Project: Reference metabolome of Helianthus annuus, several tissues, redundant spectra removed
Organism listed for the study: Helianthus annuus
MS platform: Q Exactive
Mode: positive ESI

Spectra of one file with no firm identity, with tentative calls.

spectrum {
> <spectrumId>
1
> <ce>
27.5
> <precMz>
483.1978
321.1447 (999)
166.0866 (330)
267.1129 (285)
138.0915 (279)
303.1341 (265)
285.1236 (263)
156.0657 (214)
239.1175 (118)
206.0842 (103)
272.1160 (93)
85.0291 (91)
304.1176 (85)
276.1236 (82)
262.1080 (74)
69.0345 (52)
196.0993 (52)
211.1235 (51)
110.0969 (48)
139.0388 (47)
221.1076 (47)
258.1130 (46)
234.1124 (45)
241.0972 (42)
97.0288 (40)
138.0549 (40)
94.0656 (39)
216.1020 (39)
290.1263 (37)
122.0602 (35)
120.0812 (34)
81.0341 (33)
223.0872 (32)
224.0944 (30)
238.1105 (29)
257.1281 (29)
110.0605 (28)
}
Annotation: Ion C22H31N2O10+, likely [M+H]+ of C22H30N2O10; structure open.
Annotated peaks: 321.1447 C16H21N2O5+; 303.1341 C16H19N2O4+; 285.1236 C16H17N2O3+; 276.1236 C15H18NO4+; 262.1080 C14H16NO4+; 258.1130 C15H16NO3+; 241.0972 C14H13N2O2+; 234.1124 C13H16NO3+; 221.1076 C15H13N2+; 211.1235 C14H15N2+; 206.0842 C14H10N2+•; 166.0866 C9H12NO2+; 156.0657 C7H10NO3+; 139.0388 C7H7O3+; 138.0915 C8H12NO+; 138.0549 C7H8NO2+; 110.0969 C7H12N+; 97.0288 C5H5O2+; 85.0291 C4H5O2+; 69.0345 C4H5O+

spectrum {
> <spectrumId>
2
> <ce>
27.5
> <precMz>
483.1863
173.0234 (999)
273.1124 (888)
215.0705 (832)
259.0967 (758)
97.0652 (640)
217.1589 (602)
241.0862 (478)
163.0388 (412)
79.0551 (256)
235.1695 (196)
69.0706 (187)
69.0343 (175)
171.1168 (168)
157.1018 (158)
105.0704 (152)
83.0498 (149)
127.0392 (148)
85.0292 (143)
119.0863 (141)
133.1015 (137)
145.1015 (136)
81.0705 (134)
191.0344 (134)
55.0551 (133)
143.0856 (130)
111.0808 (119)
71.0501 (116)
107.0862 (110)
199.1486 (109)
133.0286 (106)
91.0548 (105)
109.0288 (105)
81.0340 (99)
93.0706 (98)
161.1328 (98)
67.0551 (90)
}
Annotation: Ion C23H31O11+, likely [M+H]+ of C23H30O11; structure open.
Annotated peaks: 273.1124 C16H17O4+; 259.0967 C15H15O4+; 241.0862 C15H13O3+; 235.1695 C15H23O2+; 217.1589 C15H21O+; 215.0705 C13H11O3+; 199.1486 C15H19+; 191.0344 C10H7O4+; 171.1168 C13H15+; 163.0388 C9H7O3+; 161.1328 C12H17+; 157.1018 C12H13+; 145.1015 C11H13+; 143.0856 C11H11+; 133.1015 C10H13+; 133.0286 C8H5O2+; 127.0392 C6H7O3+; 119.0863 C9H11+; 111.0808 C7H11O+; 109.0288 C6H5O2+; 107.0862 C8H11+; 105.0704 C8H9+; 97.0652 C6H9O+; 93.0706 C7H9+; 91.0548 C7H7+; 85.0292 C4H5O2+; 83.0498 C5H7O+; 81.0705 C6H9+; 81.0340 C5H5O+; 79.0551 C6H7+; 71.0501 C4H7O+; 69.0706 C5H9+; 69.0343 C4H5O+; 67.0551 C5H7+; 55.0551 C4H7+

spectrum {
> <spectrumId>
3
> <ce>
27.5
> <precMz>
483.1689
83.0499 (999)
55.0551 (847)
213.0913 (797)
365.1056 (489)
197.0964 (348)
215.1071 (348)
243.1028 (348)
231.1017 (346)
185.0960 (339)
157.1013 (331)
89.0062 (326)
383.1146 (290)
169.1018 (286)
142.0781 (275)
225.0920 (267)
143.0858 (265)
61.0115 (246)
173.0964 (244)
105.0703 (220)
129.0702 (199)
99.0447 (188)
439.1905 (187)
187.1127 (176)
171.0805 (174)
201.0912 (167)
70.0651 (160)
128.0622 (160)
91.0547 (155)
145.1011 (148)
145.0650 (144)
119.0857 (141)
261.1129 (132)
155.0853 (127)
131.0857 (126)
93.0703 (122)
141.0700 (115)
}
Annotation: By mass alone: 171.0805 C12H11O+, 169.1018 C13H13+, 157.1013 C12H13+, 145.1011 C11H13+, 143.0858 C11H11+, 141.0700 C11H9+, 131.0857 C10H11+, 129.0702 C10H9+, 119.0857 C9H11+, 105.0703 C8H9+, 99.0447 C5H7O2+, 93.0703 C7H9+, 91.0547 C7H7+, 83.0499 C5H7O+, 70.0651 C4H8N+. Possible markers: 91.0547 (benzyl or tropylium), 70.0651 (proline immonium). No formula scored well. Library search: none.

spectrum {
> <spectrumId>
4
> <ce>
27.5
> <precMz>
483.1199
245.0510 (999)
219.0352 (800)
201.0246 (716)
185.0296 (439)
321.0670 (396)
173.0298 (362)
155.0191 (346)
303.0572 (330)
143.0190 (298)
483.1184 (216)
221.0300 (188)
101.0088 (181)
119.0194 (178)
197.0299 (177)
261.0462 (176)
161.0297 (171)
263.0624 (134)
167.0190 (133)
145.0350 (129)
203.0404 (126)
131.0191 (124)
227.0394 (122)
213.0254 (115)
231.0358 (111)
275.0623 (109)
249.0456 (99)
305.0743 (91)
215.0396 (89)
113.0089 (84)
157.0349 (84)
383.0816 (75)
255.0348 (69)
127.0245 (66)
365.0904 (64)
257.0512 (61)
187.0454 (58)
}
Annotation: Losses from the precursor: C6H10O5 to 321.0670, C6H12O6 to 303.0572. No formula scored well. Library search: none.

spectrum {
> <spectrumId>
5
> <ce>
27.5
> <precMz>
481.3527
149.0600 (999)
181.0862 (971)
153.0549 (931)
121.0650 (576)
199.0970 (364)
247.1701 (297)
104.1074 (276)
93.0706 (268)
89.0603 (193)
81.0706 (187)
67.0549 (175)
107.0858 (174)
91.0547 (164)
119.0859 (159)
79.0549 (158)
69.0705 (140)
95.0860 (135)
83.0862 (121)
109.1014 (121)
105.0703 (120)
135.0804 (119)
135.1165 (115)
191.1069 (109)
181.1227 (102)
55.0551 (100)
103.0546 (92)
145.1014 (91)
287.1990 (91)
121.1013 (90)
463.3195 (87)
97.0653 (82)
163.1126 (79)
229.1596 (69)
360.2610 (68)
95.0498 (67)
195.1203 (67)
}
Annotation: By mass alone: 163.1126 C11H15O+, 153.0549 C8H9O3+, 145.1014 C11H13+, 135.0804 C9H11O+, 121.1013 C9H13+, 121.0650 C8H9O+, 119.0859 C9H11+, 109.1014 C8H13+, 107.0858 C8H11+, 105.0703 C8H9+, 104.1074 C5H14NO+, 103.0546 C8H7+, 97.0653 C6H9O+, 95.0860 C7H11+, 95.0498 C6H7O+, 93.0706 C7H9+, 91.0547 C7H7+, 89.0603 C4H9O2+, 83.0862 C6H11+, 81.0706 C6H9+, 79.0549 C6H7+, 69.0705 C5H9+, 67.0549 C5H7+. Possible markers: 104.1074 (choline), 91.0547 (benzyl or tropylium), 89.0603 (polyethylene glycol unit). No formula scored well. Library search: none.

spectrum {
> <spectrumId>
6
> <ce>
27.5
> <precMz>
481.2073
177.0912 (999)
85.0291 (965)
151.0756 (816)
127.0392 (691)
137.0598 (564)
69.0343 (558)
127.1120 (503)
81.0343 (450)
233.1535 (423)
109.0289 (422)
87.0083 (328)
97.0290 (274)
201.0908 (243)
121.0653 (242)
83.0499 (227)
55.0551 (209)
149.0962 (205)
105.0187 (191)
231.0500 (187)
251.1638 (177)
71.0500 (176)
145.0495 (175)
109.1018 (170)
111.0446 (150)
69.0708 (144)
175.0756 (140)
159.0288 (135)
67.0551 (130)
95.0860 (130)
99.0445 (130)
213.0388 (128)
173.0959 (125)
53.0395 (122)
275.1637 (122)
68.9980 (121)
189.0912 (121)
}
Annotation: Ion C24H33O10+, likely [M+H]+ of C24H32O10; structure open.
Annotated peaks: 233.1535 C15H21O2+; 231.0500 C9H11O7+; 201.0908 C13H13O2+; 189.0912 C12H13O2+; 177.0912 C11H13O2+; 175.0756 C11H11O2+; 173.0959 C12H13O+; 159.0288 C6H7O5+; 151.0756 C9H11O2+; 149.0962 C10H13O+; 145.0495 C6H9O4+; 137.0598 C8H9O2+; 127.1120 C8H15O+; 127.0392 C6H7O3+; 121.0653 C8H9O+; 111.0446 C6H7O2+; 109.1018 C8H13+; 109.0289 C6H5O2+; 105.0187 C3H5O4+; 99.0445 C5H7O2+; 97.0290 C5H5O2+; 95.0860 C7H11+; 87.0083 C3H3O3+; 85.0291 C4H5O2+; 83.0499 C5H7O+; 81.0343 C5H5O+; 71.0500 C4H7O+; 69.0708 C5H9+; 69.0343 C4H5O+; 68.9980 C3HO2+; 67.0551 C5H7+; 55.0551 C4H7+; 53.0395 C4H5+

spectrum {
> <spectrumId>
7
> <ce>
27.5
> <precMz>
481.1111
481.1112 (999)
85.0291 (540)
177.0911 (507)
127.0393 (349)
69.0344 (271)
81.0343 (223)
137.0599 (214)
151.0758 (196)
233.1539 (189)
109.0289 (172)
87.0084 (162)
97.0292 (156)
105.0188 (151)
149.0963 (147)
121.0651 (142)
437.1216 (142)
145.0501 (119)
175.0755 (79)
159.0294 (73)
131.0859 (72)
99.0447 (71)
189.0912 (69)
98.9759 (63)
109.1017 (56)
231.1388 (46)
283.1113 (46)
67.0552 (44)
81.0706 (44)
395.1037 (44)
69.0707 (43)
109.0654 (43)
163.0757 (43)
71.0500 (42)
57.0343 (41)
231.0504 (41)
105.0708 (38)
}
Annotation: Losses from the precursor: CO2 to 437.1216. By mass alone: 159.0294 C6H7O5+, 151.0758 C9H11O2+, 149.0963 C10H13O+, 145.0501 C6H9O4+, 131.0859 C10H11+, 127.0393 C6H7O3+, 121.0651 C8H9O+, 109.1017 C8H13+, 109.0654 C7H9O+, 109.0289 C6H5O2+, 105.0188 C3H5O4+, 99.0447 C5H7O2+, 97.0292 C5H5O2+, 87.0084 C3H3O3+, 85.0291 C4H5O2+, 81.0706 C6H9+. Formula candidates: C18H26O13P+ (88% of fragment height); C23H22NaO10+ (88% of fragment height). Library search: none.

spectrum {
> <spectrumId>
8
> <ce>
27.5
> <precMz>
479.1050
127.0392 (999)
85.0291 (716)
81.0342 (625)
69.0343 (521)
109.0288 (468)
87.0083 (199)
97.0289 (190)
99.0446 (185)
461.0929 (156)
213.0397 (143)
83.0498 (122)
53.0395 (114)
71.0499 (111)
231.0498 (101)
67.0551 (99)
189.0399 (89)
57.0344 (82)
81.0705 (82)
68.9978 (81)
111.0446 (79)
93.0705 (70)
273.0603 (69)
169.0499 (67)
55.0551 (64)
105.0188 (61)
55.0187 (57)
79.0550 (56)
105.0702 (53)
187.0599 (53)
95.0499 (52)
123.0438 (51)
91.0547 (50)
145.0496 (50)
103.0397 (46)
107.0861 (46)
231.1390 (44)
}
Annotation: Ion formula probably C18H23O15+.
Annotated peaks: 461.0929 C18H21O14+ (loss of H2O); 231.0498 C9H11O7+; 213.0397 C9H9O6+; 189.0399 C7H9O6+; 187.0599 C8H11O5+; 169.0499 C8H9O4+; 145.0496 C6H9O4+; 127.0392 C6H7O3+; 123.0438 C7H7O2+; 111.0446 C6H7O2+; 109.0288 C6H5O2+; 107.0861 C8H11+; 105.0702 C8H9+; 105.0188 C3H5O4+; 103.0397 C4H7O3+; 99.0446 C5H7O2+; 97.0289 C5H5O2+; 95.0499 C6H7O+; 93.0705 C7H9+; 91.0547 C7H7+; 87.0083 C3H3O3+; 85.0291 C4H5O2+; 83.0498 C5H7O+; 81.0705 C6H9+; 81.0342 C5H5O+; 79.0550 C6H7+; 71.0499 C4H7O+; 69.0343 C4H5O+; 68.9978 C3HO2+; 67.0551 C5H7+; 57.0344 C3H5O+; 55.0551 C4H7+; 55.0187 C3H3O+; 53.0395 C4H5+

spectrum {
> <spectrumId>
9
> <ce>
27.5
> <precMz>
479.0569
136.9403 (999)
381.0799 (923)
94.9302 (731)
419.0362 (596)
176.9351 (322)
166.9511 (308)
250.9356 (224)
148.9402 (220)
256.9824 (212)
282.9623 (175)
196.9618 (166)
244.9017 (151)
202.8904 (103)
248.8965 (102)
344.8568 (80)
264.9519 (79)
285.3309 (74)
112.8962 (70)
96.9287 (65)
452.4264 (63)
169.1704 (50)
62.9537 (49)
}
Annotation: Reads as inorganic or metal-containing ion.

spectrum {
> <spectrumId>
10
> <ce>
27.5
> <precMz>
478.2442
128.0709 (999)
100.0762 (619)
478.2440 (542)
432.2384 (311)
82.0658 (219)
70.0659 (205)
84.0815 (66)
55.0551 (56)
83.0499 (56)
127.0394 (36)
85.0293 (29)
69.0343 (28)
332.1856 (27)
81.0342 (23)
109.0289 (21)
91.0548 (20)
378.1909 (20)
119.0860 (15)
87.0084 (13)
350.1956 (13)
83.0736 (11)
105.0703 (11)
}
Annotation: [M+H]+ of C25H35NO8; a weak lead is C=CC1(C)CC(OC(=O)C(=CC)CO)C2C(CN3CCCC3C(=O)O)C(=O)OC2C1C(=C)CO or something close to it.
Ranked candidates for C25H35NO8 [M+H]+: C=CC1(C)CC(OC(=O)C(=CC)CO)C2C(CN3CCCC3C(=O)O)C(=O)OC2C1C(=C)CO (16%); C=CC1(C)C(O)C(OC(=O)C(C)=CC)C2C(CN3CCCC3C(=O)O)C(=O)OC2C1C(=C)CO (in silico) (6%); other (78%)
Annotated peaks: 478.2440 precursor; 432.2384 C24H34NO6+ (loss of CH2O2); 128.0709 C6H10NO2+; 100.0762 C5H10NO+; 84.0815 C5H10N+; 83.0499 C5H7O+; 82.0658 C5H8N+; 70.0659 C4H8N+; 55.0551 C4H7+

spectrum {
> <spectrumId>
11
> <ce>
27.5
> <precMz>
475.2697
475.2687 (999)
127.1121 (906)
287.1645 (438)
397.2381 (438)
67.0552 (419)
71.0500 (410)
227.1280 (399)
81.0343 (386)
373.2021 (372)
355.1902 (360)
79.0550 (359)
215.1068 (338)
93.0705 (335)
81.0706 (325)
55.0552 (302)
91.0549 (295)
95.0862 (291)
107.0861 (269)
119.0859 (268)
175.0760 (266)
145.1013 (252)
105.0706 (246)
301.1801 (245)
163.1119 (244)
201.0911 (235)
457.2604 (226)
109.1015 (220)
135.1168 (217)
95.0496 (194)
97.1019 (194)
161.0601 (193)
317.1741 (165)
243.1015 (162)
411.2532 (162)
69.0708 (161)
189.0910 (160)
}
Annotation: Ion formula probably C27H39O7+.
Annotated peaks: 475.2687 precursor; 457.2604 C27H37O6+ (loss of H2O); 411.2532 C26H35O4+ (loss of CH2O2 + H2O); 397.2381 C25H33O4+ (loss of C2H6O3); 373.2021 C22H29O5+; 301.1801 C19H25O3+; 287.1645 C18H23O3+; 243.1015 C15H15O3+; 227.1280 C12H19O4+; 215.1068 C14H15O2+; 201.0911 C13H13O2+; 189.0910 C12H13O2+; 175.0760 C11H11O2+; 163.1119 C11H15O+; 161.0601 C10H9O2+; 145.1013 C11H13+; 135.1168 C10H15+; 127.1121 C8H15O+; 119.0859 C9H11+; 109.1015 C8H13+; 107.0861 C8H11+; 105.0706 C8H9+; 97.1019 C7H13+; 95.0862 C7H11+; 95.0496 C6H7O+; 93.0705 C7H9+; 91.0549 C7H7+; 81.0706 C6H9+; 81.0343 C5H5O+; 79.0550 C6H7+; 71.0500 C4H7O+; 69.0708 C5H9+; 67.0552 C5H7+; 55.0552 C4H7+

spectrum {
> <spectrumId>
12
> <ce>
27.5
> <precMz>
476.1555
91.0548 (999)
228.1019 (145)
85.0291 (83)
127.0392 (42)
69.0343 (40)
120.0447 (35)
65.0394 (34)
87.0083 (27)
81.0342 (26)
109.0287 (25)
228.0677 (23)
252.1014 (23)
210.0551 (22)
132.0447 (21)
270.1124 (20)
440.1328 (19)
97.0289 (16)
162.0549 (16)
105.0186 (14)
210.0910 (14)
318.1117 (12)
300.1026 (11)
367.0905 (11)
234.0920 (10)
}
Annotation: Ion formula probably C23H26NO10+.
Ranked candidates for C23H25NO10 [M+H]+: CC(=O)OC1C(Oc2ccc([N+](=O)[O-])cc2)OC(COCc2ccccc2)C(O)C1OC(C)=O (11%); CC1OC(Oc2ccc([N+](=O)[O-])cc2)C(O)C(O)C1OC(=O)CCC(=O)OCc1ccccc1 (4%); CC1OC(Oc2ccc([N+](=O)[O-])cc2)C(O)C(OC(=O)CCC(=O)OCc2ccccc2)C1O (4%); other (81%)
Annotated peaks: 228.1019 C14H14NO2+; 127.0392 C6H7O3+; 91.0548 C7H7+; 85.0291 C4H5O2+; 69.0343 C4H5O+

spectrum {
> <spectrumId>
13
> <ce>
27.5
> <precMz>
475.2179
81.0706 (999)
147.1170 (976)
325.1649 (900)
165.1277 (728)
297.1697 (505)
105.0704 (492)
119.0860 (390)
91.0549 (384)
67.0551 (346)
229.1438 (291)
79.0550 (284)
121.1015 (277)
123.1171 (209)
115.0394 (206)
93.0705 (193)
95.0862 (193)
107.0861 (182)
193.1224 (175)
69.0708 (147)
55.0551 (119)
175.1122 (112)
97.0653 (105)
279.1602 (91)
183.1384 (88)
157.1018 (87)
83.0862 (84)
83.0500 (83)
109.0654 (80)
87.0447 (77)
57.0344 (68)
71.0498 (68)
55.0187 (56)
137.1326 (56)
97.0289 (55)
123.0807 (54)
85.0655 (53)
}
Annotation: Ion formula probably C22H35O11+. This spectrum alone may not be enough to confirm it.
Annotated peaks: 325.1649 C17H25O6+; 297.1697 C16H25O5+; 279.1602 C16H23O4+; 229.1438 C12H21O4+; 193.1224 C12H17O2+; 183.1384 C11H19O2+; 175.1122 C12H15O+; 165.1277 C11H17O+; 157.1018 C12H13+; 147.1170 C11H15+; 137.1326 C10H17+; 123.1171 C9H15+; 123.0807 C8H11O+; 121.1015 C9H13+; 119.0860 C9H11+; 115.0394 C5H7O3+; 109.0654 C7H9O+; 107.0861 C8H11+; 105.0704 C8H9+; 97.0653 C6H9O+; 97.0289 C5H5O2+; 95.0862 C7H11+; 93.0705 C7H9+; 91.0549 C7H7+; 87.0447 C4H7O2+; 85.0655 C5H9O+; 83.0862 C6H11+; 83.0500 C5H7O+; 81.0706 C6H9+; 79.0550 C6H7+; 71.0498 C4H7O+; 69.0708 C5H9+; 67.0551 C5H7+; 57.0344 C3H5O+; 55.0551 C4H7+; 55.0187 C3H3O+

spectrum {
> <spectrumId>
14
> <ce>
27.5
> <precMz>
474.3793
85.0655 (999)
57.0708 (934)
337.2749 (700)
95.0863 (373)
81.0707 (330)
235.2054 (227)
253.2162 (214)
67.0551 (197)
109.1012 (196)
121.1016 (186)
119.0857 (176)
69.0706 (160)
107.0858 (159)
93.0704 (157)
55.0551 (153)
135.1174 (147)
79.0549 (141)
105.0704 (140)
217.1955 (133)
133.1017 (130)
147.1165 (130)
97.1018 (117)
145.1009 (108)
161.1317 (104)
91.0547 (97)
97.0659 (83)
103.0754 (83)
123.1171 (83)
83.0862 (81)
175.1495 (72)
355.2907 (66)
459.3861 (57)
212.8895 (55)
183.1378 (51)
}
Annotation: By mass alone: 135.1174 C10H15+, 133.1017 C10H13+, 123.1171 C9H15+, 121.1016 C9H13+, 119.0857 C9H11+, 109.1012 C8H13+, 107.0858 C8H11+, 105.0704 C8H9+, 103.0754 C5H11O2+, 97.1018 C7H13+, 95.0863 C7H11+, 93.0704 C7H9+, 91.0547 C7H7+, 85.0655 C5H9O+, 83.0862 C6H11+, 79.0549 C6H7+, 69.0706 C5H9+. No formula scored well. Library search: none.

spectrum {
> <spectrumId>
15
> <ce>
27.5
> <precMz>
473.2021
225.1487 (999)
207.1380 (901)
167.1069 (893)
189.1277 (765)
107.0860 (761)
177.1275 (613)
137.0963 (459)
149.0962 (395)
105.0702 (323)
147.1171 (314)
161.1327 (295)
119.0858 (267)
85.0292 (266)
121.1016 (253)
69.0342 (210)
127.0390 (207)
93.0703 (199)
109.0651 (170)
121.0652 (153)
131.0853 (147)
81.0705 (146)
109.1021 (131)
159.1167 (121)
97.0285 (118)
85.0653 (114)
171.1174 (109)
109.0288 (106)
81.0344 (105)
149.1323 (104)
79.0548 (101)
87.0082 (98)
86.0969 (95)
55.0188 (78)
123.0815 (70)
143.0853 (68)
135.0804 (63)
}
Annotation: Ion formula probably C22H33O11+. This spectrum alone may not be enough to confirm it.
Annotated peaks: 225.1487 C13H21O3+; 207.1380 C13H19O2+; 189.1277 C13H17O+; 177.1275 C12H17O+; 171.1174 C13H15+; 167.1069 C10H15O2+; 161.1327 C12H17+; 159.1167 C12H15+; 149.1323 C11H17+; 149.0962 C10H13O+; 147.1171 C11H15+; 143.0853 C11H11+; 137.0963 C9H13O+; 135.0804 C9H11O+; 131.0853 C10H11+; 127.0390 C6H7O3+; 123.0815 C8H11O+; 121.1016 C9H13+; 121.0652 C8H9O+; 119.0858 C9H11+; 109.1021 C8H13+; 109.0651 C7H9O+; 109.0288 C6H5O2+; 107.0860 C8H11+; 105.0702 C8H9+; 97.0285 C5H5O2+; 93.0703 C7H9+; 87.0082 C3H3O3+; 85.0653 C5H9O+; 85.0292 C4H5O2+; 81.0705 C6H9+; 81.0344 C5H5O+; 79.0548 C6H7+; 69.0342 C4H5O+; 55.0188 C3H3O+
